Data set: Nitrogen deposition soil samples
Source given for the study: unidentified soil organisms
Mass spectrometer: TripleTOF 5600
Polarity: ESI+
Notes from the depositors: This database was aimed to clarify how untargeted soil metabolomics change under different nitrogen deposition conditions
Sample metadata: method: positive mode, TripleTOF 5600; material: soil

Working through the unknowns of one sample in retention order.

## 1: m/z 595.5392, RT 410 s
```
245.227=169 (C18H29+)
263.237=274 (C18H31O+)
280.264=1000 (C18H34NO+)
296.256=45 (C18H34NO2+)
297.260=49 (C22H33+)
```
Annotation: Best ion formula, uncertain: C36H71N2O4+.

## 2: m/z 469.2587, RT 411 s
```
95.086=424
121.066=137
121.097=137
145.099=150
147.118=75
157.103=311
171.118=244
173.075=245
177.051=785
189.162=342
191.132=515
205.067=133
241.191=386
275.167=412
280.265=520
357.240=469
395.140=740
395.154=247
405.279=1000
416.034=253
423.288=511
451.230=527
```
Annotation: By mass alone: 171.118 C13H15+, 95.086 C7H11+. Formula: undetermined. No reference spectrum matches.

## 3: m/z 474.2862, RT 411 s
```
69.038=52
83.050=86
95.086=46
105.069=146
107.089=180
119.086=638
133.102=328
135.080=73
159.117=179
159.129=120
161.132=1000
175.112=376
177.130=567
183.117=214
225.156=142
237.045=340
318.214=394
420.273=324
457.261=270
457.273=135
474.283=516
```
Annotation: Mass differences fit NH3 to 457.261. By mass alone: 159.117 C12H15+, 133.102 C10H13+, 119.086 C9H11+, 83.050 C5H7O+. Formula: undetermined. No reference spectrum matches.

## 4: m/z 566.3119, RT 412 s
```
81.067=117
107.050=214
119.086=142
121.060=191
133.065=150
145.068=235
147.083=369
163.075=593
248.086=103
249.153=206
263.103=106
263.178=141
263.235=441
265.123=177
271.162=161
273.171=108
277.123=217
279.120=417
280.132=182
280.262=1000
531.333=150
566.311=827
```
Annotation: By mass alone: 119.086 C9H11+. Ranked ion formulas (unconfirmed): C28H49NNaO7S+ (92% of fragment height). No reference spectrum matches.

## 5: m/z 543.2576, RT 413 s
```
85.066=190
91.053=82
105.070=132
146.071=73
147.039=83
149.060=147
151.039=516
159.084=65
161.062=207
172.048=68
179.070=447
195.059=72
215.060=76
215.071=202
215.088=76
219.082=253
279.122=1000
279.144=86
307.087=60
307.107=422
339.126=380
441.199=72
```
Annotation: By mass alone: 105.070 C8H9+. Formula: undetermined. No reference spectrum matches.

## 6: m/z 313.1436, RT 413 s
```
69.073=109
77.041=129
81.069=265 (C6H9+)
83.086=99 (C6H11+)
91.055=1000 (C7H7+)
93.070=105 (C7H9+)
95.086=196 (C7H11+)
105.072=277
107.048=344 (C7H7O+)
107.086=112 (C8H11+)
109.066=113 (C7H9O+)
121.064=188 (C8H9O+)
133.067=322
133.108=89
135.113=90
145.066=159 (C10H9O+)
147.082=207 (C10H11O+)
149.025=508 (C8H5O3+)
159.080=98 (C11H11O+)
165.094=80
167.140=150
267.098=203
```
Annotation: Best ion formula, uncertain: C19H21O4+.

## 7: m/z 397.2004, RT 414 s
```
67.053=48 (C5H7+)
69.034=68 (C4H5O+)
83.051=169
85.028=107 (C4H5O2+)
91.054=111 (C7H7+)
100.113=255
101.119=70
102.129=683
111.045=67 (C6H7O2+)
119.087=1000 (C9H11+)
121.099=109
129.054=119 (C6H9O3+)
132.091=53
135.081=81 (C9H11O+)
147.078=56
163.082=59
263.129=490 (C15H19O4+)
333.187=244 (C23H25O2+ (CH2O2 + H2O lost))
334.203=265
341.059=64
351.177=87
397.203=231 (C24H29O5+ precursor)
```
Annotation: Likely formula C24H28O5 ([M+H]+, ion C24H29O5+). This scan alone may not settle the call.
Possible structures for C24H30O6 [M+H-H2O]+ (probability): Dimethyldibenzylidene sorbitol, Cc1ccc(C2OC3COC(c4ccc(C)c(C)c4)OC3C(C(O)CO)O2)cc1C 0.17; Cc1ccc(C)c(C2OC3COC(c4cc(C)ccc4C)OC3C(C(O)CO)O2)c1 0.04; something else 0.79

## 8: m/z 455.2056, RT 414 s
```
107.049=196 (C7H7O+)
131.049=121 (C9H7O+)
161.059=122 (C10H9O2+)
167.069=755 (C9H11O3+)
191.070=427 (C11H11O3+)
199.076=313 (C13H11O2+)
233.103=280 (C10H17O6+)
257.060=135
261.093=369 (C18H13O2+)
274.058=120
275.071=130
278.095=176
289.086=801
290.094=221
291.065=123
293.118=206 (C19H17O3+)
306.082=179
307.097=195 (C19H15O4+)
321.111=1000 (C20H17O4+)
353.137=616 (C21H21O5+)
391.149=179
455.210=180 (C26H31O7+ precursor)
```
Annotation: Best ion formula, uncertain: C26H31O7+.

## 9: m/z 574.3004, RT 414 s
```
167.069=369
191.072=367 (C11H11O3+)
199.077=121 (C13H11O2+)
261.092=203 (C18H13O2+)
278.096=54 (C21H12N+)
289.088=398 (C19H13O3+)
290.094=105
293.115=92 (C19H17O3+)
296.256=55 (C18H34NO2+)
320.102=44
321.114=1000
322.123=59
353.140=973 (C21H21O5+)
423.189=215
455.209=438 (C26H31O7+)
```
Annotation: Ion formula C31H44NO9+; adduct and structure open. Class: 2-arylbenzofuran flavonoids.

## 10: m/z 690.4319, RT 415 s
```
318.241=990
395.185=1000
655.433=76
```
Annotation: Ranked ion formulas (unconfirmed): C33H66NNaO10P+ (100% of fragment height). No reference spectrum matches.

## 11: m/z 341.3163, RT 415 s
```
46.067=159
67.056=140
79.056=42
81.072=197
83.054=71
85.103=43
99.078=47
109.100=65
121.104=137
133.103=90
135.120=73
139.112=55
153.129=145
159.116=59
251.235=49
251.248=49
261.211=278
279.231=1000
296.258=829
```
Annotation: Best ion formula, uncertain: C20H41N2O2+. This scan alone may not settle the call. Much of the strong signal is not assigned to this ion.

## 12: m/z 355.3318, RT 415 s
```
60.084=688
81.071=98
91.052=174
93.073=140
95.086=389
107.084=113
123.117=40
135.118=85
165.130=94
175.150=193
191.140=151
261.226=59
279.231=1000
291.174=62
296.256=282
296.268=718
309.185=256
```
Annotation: Best ion formula, uncertain: C21H43N2O2+. Much of the strong signal is not assigned to this ion.

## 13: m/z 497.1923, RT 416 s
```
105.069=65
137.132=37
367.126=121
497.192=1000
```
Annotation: Ion formula C29H30NaO6+; adduct and structure open. Another ion of the same compound would help confirm this.

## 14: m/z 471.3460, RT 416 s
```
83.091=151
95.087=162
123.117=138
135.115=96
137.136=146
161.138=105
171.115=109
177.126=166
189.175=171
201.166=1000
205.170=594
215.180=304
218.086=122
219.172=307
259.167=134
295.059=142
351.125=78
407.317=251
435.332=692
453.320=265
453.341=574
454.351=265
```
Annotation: Likely formula C30H46O4 ([M+H]+, ion C30H47O4+).

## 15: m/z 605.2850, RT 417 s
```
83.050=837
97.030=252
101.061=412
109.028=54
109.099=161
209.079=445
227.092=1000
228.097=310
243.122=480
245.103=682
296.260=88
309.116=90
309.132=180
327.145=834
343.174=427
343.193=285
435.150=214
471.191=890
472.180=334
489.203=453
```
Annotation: By mass alone: 101.061 C5H9O2+, 97.030 C5H5O2+, 83.050 C5H7O+. Formula: undetermined. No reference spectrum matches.

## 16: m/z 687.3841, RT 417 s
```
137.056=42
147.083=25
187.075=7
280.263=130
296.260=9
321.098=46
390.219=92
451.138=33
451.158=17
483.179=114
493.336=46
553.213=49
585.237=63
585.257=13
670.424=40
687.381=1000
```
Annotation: Ion formula C40H56NaO8+; adduct and structure open. Another ion of the same compound would help confirm this.

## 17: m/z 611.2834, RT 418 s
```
133.067=46
161.059=81
163.075=59 (C10H11O2+)
191.072=71 (C11H11O3+)
193.087=303 (C11H13O3+)
221.084=43
223.097=193 (C12H15O4+)
245.081=80
245.227=43
263.237=73
266.997=66
280.264=223
281.046=59
281.269=65
282.058=48
296.258=75
316.232=74
347.148=48
355.061=60 (C13H16NaO10+)
356.065=91
509.229=98
611.284=1000 (C32H44NaO10+ precursor)
```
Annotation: Likely formula C32H44O10 ([M+Na]+, ion C32H44NaO10+). Another ion of the same compound would help confirm this.

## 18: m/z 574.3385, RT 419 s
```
57.071=70 (C4H9+)
95.085=51 (C7H11+)
127.113=90 (C8H15O+)
149.024=917 (C8H5O3+)
205.087=427 (C12H13O3+)
223.097=49 (C12H15O4+)
279.096=67
279.159=1000 (C16H23O4+)
279.231=286 (C18H31O2+)
296.260=889 (C18H34NO2+)
```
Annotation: Best ion formula, uncertain: C32H48NO8+. Another ion of the same compound would help confirm this.

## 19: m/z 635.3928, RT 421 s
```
147.044=362 (C9H7O2+)
165.057=162
173.135=118
187.147=91 (C14H19+)
189.164=168 (C14H21+)
191.179=110 (C14H23+)
199.152=92
201.163=212 (C15H21+)
205.158=98 (C14H21O+)
211.147=97 (C16H19+)
213.169=90
217.197=120 (C16H25+)
239.179=87 (C18H23+)
249.150=151 (C15H21O3+)
259.173=113
389.319=146 (C29H41+)
407.333=450
409.311=523 (C28H41O2+)
425.352=101
435.324=1000 (C30H43O2+)
453.334=650 (C30H45O3+)
635.395=255 (C39H55O7+ precursor)
```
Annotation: Likely formula C39H54O7 ([M+H]+, ion C39H55O7+).

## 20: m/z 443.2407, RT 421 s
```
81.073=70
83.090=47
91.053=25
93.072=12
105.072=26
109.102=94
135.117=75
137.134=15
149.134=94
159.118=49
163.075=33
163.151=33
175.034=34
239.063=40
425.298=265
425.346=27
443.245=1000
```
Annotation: By mass alone: 159.118 C12H15+, 149.134 C11H17+, 109.102 C8H13+. Formula: undetermined. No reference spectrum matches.

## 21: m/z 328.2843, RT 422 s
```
45.037=69
55.059=57
60.043=53 (C2H6NO+)
67.055=105 (C5H7+)
69.071=57 (C5H9+)
72.051=43
74.061=1000 (C3H8NO+)
79.059=106
81.071=61 (C6H9+)
89.059=113
91.058=49
93.071=82 (C7H9+)
95.085=165 (C7H11+)
98.986=169
107.087=71 (C8H11+)
121.101=56 (C9H13+)
135.119=59
153.064=84
177.114=45
292.271=117
```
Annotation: Likely formula C19H37NO3 ([M+H]+, ion C19H38NO3+).

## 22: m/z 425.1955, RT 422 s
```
105.070=42 (C8H9+)
137.060=558 (C8H9O2+)
161.061=276 (C10H9O2+)
199.075=205 (C13H11O2+)
202.078=40
203.087=138 (C16H11+)
220.088=44
231.081=303 (C17H11O+)
232.090=64
247.076=47 (C17H11O2+)
248.084=186
259.077=314
260.083=237
263.107=198 (C18H15O2+)
275.073=41
276.079=162
277.085=79
291.103=1000 (C19H15O3+)
292.111=110
295.132=46 (C19H19O3+)
308.106=47
323.130=305 (C20H19O4+)
```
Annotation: Likely formula C25H28O6 ([M+H]+, ion C25H29O6+).
Possible structures for C25H30O7 [M+H-H2O]+ (probability): COc1cc(C2Oc3c(OC)cc(C=CCO)cc3C2COC(=O)CC(C)C)ccc1O (in silico) 0.11; something else 0.89
